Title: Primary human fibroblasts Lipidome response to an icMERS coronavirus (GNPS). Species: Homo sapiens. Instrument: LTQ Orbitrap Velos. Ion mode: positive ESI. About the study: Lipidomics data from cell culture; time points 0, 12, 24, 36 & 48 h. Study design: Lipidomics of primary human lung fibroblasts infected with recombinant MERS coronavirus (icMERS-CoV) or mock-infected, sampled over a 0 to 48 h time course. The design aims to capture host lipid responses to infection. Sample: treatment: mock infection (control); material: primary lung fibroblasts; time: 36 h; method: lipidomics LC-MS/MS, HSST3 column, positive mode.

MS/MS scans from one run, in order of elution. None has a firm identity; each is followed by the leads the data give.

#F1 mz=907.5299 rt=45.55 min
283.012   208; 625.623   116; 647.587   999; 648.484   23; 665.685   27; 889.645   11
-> Tentative composition C47H81NaO13P+.

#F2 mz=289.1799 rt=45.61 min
95.086   287 C7H11+; 97.065   345 C6H9O+; 97.967   177; 98.984   303; 106.086   769; 107.085   300 C8H11+; 109.065   301 C7H9O+; 109.101   302 C8H13+;
121.101   721 C9H13+; 123.081   261 C8H11O+; 125.000   446; 135.080   233 C9H11O+; 135.117   350 C10H15+; 136.143   175; 145.079   170; 147.118   198 C11H15+;
163.111   218 C11H15O+; 163.148   271 C12H19+; 178.869   170; 233.037   397; 271.166   249; 289.177   999 C18H25O3+ (precursor)
-> Composition C18H25O3+; not identified further. Confidence 0.93.
Structure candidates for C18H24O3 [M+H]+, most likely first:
0.17 CC1C2CCC3=CC(=O)C=CC3(C)C2CCC1(C)C(=O)O
0.05 CC1(C)CCC2C(CCC3=CC(=O)C=CC32C)C1C(=O)O
0.04 CC12CCC3C(CCC45CC(=O)CCC34O5)C1CCC2=O
0.74 something else

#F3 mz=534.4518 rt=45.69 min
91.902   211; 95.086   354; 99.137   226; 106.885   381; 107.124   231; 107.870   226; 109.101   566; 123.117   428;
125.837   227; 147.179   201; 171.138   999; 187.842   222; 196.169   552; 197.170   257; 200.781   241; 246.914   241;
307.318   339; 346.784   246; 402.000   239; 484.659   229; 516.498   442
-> Tentative composition C33H60NO4+.

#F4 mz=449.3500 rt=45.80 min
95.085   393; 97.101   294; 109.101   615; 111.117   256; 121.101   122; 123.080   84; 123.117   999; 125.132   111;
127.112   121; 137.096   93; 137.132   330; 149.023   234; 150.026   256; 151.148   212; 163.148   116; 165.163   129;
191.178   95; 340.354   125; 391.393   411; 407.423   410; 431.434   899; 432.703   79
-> By mass alone: 165.163 C12H21+, 163.148 C12H19+, 151.148 C11H19+, 137.132 C10H17+, 125.132 C9H17+, 123.117 C9H15+, 121.101 C9H13+, 111.117 C8H15+, 109.101 C8H13+, 97.101 C7H13+, 95.085 C7H11+. No confident formula. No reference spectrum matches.

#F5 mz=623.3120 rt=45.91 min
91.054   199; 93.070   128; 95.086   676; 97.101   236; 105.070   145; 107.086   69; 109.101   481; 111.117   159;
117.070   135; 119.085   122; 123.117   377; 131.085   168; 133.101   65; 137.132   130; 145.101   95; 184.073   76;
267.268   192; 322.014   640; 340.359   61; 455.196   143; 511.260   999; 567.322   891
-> By mass alone: 145.101 C11H13+, 133.101 C10H13+, 131.085 C10H11+, 123.117 C9H15+, 119.085 C9H11+, 117.070 C9H9+, 111.117 C8H15+, 109.101 C8H13+, 107.086 C8H11+, 105.070 C8H9+, 97.101 C7H13+, 95.086 C7H11+, 93.070 C7H9+, 91.054 C7H7+. Often a marker: 91.054 (benzyl or tropylium); isomers are possible. No confident formula. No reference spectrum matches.

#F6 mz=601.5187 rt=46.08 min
93.070   116 C7H9+; 95.086   571 C7H11+; 97.101   195 C7H13+; 107.085   135 C8H11+; 109.101   388 C8H13+; 111.117   92 C8H15+; 121.101   279 C9H13+; 123.117   227 C9H15+;
133.101   92 C10H13+; 135.117   246 C10H15+; 137.132   109 C10H17+; 147.117   57 C11H15+; 149.132   154 C11H17+; 151.148   68 C11H19+; 154.120   49; 161.132   59 C12H17+;
163.148   122 C12H19+; 175.148   59 C13H19+; 247.241   83 C18H31+; 263.236   160 C18H31O+; 265.252   221 C18H33O+; 601.518   999 C39H69O4+ (precursor)
-> C39H69O4+; most likely C39H70O5 as [M+H-H2O]+. No structure assigned. Confidence 0.84.

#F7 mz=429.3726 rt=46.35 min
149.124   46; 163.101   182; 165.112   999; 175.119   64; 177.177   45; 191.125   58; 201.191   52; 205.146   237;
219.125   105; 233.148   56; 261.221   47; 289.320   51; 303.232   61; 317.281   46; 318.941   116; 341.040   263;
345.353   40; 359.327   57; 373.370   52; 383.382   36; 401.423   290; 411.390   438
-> Composition C29H49O2+; not identified further. A better scan would help confirm this. Some main peaks are unassigned, so the spectrum may be mixed.

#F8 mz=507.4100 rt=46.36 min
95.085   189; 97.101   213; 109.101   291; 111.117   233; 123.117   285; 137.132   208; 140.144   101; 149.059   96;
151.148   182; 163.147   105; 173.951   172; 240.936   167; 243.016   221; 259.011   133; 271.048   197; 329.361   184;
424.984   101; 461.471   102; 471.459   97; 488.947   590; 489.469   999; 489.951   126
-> By mass alone: 151.148 C11H19+, 140.144 C9H18N+, 137.132 C10H17+, 123.117 C9H15+, 111.117 C8H15+, 109.101 C8H13+, 97.101 C7H13+, 95.085 C7H11+. No confident formula. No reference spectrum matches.

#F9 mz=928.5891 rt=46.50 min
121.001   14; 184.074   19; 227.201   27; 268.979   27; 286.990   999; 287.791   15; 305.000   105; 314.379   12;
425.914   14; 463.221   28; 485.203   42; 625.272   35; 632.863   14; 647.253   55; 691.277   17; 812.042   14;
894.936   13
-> Tentatively the lipid PI 40:6 (C49H83O13P, [M+NH4]+). A better scan would help confirm this. Confidence 0.51.

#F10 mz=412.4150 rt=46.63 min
95.085   123 C7H11+; 97.101   190 C7H13+; 100.076   234 C5H10NO+; 109.101   213 C8H13+; 110.105   72; 111.117   205 C8H15+; 123.117   119 C9H15+; 146.081   593;
156.138   84 C9H18NO+; 189.015   74; 243.173   88; 244.178   71; 298.310   213 C19H40NO+; 301.141   460; 326.340   376 C21H44NO+ loss of C5H10O; 338.377   467 C23H48N+ loss of C3H6O2;
352.388   67; 368.389   130 C24H50NO+ loss of C2H4O; 382.402   164 C25H52NO+ loss of CH2O; 393.428   420; 394.404   868 C26H52NO+ loss of H2O; 412.416   999 C26H54NO2+ (precursor)
-> Tentative composition C26H54NO2+. A better scan would help confirm this. Confidence 0.74.

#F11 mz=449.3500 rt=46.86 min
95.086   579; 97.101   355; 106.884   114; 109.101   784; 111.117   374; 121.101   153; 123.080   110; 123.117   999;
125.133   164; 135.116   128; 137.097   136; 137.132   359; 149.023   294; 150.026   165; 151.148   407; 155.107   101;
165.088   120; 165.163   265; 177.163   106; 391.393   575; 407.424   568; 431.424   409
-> By mass alone: 165.163 C12H21+, 155.107 C9H15O2+, 151.148 C11H19+, 137.132 C10H17+, 125.133 C9H17+, 123.117 C9H15+, 121.101 C9H13+, 111.117 C8H15+, 109.101 C8H13+, 97.101 C7H13+, 95.086 C7H11+. No confident formula. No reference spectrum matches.

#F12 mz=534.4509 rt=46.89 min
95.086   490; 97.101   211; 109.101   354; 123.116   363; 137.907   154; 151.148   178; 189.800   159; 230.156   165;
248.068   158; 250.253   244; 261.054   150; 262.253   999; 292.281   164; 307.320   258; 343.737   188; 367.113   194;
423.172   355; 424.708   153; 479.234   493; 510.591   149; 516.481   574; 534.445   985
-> Tentative composition C33H60NO4+. A better scan would help confirm this.

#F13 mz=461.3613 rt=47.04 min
95.086   81 C7H11+; 97.101   90 C7H13+; 109.101   105 C8H13+; 111.117   58 C8H15+; 120.995   68; 123.080   41 C8H11O+; 123.117   134 C9H15+; 135.081   73 C9H11O+;
135.118   34; 137.132   51 C10H17+; 149.023   999 C8H5O3+; 149.060   39; 151.149   39; 163.112   47 C11H15O+; 163.147   37; 167.034   96 C8H7O4+;
184.070   33; 205.067   36; 249.251   31; 253.142   41 C14H21O4+; 255.121   34; 270.318   32
-> C29H49O4+; most likely C29H48O4 as [M+H]+. No structure assigned. Class: Benzene and substituted derivatives. Confidence 0.86.
Structure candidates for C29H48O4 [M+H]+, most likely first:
0.19 1-O-decyl 2-O-undecyl benzene-1,2-dicarboxylate, CCCCCCCCCCCOC(=O)c1ccccc1C(=O)OCCCCCCCCCC
0.07 2-henicosoxycarbonylbenzoic acid, CCCCCCCCCCCCCCCCCCCCCOC(=O)c1ccccc1C(=O)O
0.03 1-O-decyl 2-O-(9-methyldecyl) benzene-1,2-dicarboxylate, CCCCCCCCCCOC(=O)c1ccccc1C(=O)OCCCCCCCCC(C)C
0.71 something else

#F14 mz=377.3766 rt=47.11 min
95.086   121 C7H11+; 97.065   87 C6H9O+; 97.101   130 C7H13+; 107.086   67 C8H11+; 109.101   224 C8H13+; 111.117   120 C8H15+; 121.101   107 C9H13+; 123.117   282 C9H15+;
125.096   126 C8H13O+; 125.132   65 C9H17+; 135.117   57 C10H15+; 137.132   102 C10H17+; 139.112   57 C9H15O+; 149.132   115 C11H17+; 151.148   66 C11H19+; 163.148   48 C12H19+;
167.143   169 C11H19O+; 177.164   58 C13H21+; 191.179   131 C14H23+; 251.047   56; 359.368   86 C26H47+ loss of H2O; 377.379   999 C26H49O+ (precursor)
-> Tentative composition C26H49O+. Confidence 0.81.

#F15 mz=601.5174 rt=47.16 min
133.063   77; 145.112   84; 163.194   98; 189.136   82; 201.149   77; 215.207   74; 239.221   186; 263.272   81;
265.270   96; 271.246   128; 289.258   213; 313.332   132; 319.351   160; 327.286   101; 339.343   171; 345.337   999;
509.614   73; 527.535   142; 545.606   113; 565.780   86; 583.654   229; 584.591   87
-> Tentative composition C39H69O4+.

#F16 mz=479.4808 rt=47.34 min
95.086   450 C7H11+; 97.101   739 C7H13+; 109.101   999 C8H13+; 111.117   844 C8H15+; 123.117   710 C9H15+; 125.132   378 C9H17+; 127.112   176 C8H15O+; 135.117   51 C10H15+;
137.132   486 C10H17+; 139.148   98 C10H19+; 140.143   273; 149.132   135 C11H17+; 151.148   630 C11H19+; 153.164   52 C11H21+; 163.148   53 C12H19+; 165.164   242 C12H21+;
177.163   59 C13H21+; 179.179   113 C13H23+; 191.179   152 C14H23+; 193.195   134 C14H25+; 207.210   45 C15H27+; 233.226   50 C17H29+
-> Tentative composition C32H63O2+. A better scan would help confirm this. Confidence 0.74.

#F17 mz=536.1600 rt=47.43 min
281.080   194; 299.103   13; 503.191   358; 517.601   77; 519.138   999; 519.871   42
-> Reads as siloxane background ion. A better scan would help confirm this. Confidence 0.93.

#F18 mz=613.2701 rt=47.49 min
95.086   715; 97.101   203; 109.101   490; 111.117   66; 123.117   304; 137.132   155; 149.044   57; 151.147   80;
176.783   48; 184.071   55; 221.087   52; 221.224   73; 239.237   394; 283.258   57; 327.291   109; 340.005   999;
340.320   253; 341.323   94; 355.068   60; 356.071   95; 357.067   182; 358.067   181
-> By mass alone: 137.132 C10H17+, 123.117 C9H15+, 111.117 C8H15+, 109.101 C8H13+, 97.101 C7H13+, 95.086 C7H11+. No confident formula. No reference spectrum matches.

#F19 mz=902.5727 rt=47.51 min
95.050   20; 95.086   41 C7H11+; 109.101   32; 133.086   97; 159.921   18; 184.074   64 C5H15NO4P+; 199.169   90 C12H23O2+; 200.173   19;
202.776   17; 223.917   18; 227.200   999 C14H27O2+; 228.037   19; 228.204   230; 244.851   16; 255.232   116 C16H31O2+; 256.234   40;
283.260   21; 470.936   21; 512.237   16; 625.097   18; 642.380   15
-> Probably PI 38:5, C47H81O13P, as [M+NH4]+. This ion alone may not settle the call. Confidence 0.84.

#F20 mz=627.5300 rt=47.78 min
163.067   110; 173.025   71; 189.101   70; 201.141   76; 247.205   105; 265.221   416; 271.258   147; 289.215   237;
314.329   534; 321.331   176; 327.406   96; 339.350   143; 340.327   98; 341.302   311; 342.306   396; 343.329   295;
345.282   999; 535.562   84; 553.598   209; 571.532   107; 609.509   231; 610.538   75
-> Tentative composition C41H71O4+. A better scan would help confirm this.

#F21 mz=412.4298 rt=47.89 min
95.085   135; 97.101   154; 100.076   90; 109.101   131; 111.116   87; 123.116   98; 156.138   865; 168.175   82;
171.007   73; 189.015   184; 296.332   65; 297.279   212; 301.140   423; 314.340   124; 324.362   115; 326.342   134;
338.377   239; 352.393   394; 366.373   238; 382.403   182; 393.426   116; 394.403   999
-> By mass alone: 168.175 C11H22N+, 123.116 C9H15+, 111.116 C8H15+, 109.101 C8H13+, 97.101 C7H13+, 95.085 C7H11+. No confident formula. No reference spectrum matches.

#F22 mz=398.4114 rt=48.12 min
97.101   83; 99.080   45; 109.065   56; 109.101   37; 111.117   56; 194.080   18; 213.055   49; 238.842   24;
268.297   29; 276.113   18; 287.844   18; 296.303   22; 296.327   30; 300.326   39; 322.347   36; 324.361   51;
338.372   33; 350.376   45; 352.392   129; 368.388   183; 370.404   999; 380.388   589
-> By mass alone: 111.117 C8H15+, 97.101 C7H13+. No confident formula. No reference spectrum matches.
